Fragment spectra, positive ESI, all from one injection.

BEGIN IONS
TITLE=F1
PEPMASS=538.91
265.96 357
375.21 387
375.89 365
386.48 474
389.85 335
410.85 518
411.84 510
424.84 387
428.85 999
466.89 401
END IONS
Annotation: Reads as inorganic or metal-containing ion. Elutes at 109 s.

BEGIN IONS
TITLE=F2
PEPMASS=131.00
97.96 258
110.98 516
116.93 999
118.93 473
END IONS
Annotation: Reads as inorganic or metal-containing ion. Elutes at 127 s.

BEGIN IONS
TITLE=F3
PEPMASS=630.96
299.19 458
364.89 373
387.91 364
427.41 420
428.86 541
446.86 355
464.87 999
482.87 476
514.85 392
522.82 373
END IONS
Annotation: Reads as inorganic or metal-containing ion. Elutes at 109 s.

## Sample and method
Source given for the study: Bryozoan and Tunicates
Instrument: maXis
Preparation in this study: Invertebrate extracts analysed by UPLC-MS/MS on a maXis instrument.
Study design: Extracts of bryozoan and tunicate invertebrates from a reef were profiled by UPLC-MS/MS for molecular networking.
Sample: material: invertebrate extract (bryozoan or tunicate); method: UPLC-MS/MS, maXis
Title: Moorea Reef Invertebrate Interactions UPLC MS/MS
